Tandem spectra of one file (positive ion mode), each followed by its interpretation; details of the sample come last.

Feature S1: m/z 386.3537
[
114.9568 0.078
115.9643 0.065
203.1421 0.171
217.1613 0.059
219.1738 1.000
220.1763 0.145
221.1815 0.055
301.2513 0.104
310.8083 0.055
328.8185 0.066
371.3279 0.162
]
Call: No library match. Tentative formulas, best first: C25H44N3+ 0.42. Eluted at 11.0 min.

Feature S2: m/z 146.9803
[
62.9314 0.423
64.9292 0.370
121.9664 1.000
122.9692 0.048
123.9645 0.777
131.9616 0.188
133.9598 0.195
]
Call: Likely inorganic or metal-containing ion. Eluted at 12.1 min.

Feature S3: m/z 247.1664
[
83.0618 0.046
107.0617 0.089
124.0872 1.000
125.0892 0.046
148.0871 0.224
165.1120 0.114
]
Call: Ion formula probably C12H19N6+. Eluted at 12.2 min.
Peak assignments: 124.0872 = C6H10N3+ (C6H9N3 lost); 148.0871 = C8H10N3+ (C4H9N3 lost); 165.1120 = C8H13N4+ (C4H6N2 lost)

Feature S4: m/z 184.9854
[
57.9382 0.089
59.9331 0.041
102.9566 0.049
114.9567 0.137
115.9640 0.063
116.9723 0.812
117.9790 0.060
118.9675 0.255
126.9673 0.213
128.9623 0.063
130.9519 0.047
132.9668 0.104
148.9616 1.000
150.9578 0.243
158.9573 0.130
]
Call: Likely inorganic or metal-containing ion. Eluted at 12.2 min.

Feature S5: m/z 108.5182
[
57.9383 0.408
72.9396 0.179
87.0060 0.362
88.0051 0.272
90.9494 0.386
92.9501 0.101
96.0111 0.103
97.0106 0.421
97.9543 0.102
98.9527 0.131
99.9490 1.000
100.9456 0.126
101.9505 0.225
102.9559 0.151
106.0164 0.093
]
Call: Likely inorganic or metal-containing ion. A better scan would help confirm this. Eluted at 12.2 min.

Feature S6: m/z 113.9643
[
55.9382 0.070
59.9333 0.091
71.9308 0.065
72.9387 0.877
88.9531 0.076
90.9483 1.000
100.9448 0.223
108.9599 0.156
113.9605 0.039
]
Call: Likely inorganic or metal-containing ion. Eluted at 12.3 min.

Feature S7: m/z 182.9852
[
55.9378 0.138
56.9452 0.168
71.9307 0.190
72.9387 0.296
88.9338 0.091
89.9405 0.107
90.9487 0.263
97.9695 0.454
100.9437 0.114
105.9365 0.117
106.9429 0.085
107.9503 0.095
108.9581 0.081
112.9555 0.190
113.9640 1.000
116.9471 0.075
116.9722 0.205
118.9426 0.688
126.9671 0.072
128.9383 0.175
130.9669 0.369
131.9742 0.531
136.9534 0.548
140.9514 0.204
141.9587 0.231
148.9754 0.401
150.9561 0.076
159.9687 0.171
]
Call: Likely inorganic or metal-containing ion. Eluted at 12.4 min.

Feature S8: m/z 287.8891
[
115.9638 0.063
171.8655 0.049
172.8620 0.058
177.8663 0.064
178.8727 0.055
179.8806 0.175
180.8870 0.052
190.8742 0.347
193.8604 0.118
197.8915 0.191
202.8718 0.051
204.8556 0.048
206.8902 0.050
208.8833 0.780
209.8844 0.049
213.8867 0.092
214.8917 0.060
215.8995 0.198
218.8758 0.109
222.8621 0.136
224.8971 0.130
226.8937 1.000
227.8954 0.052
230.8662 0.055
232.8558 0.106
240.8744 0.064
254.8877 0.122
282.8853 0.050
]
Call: Likely inorganic or metal-containing ion. Eluted at 12.4 min.

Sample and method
Acquired on: impact
Study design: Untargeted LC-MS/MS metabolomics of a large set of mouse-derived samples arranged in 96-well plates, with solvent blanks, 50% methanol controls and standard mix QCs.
Run details: method: C18 RP-UHPLC, Bruker Maxis Impact, positive mode LC-MS/MS; run type: blank
Repository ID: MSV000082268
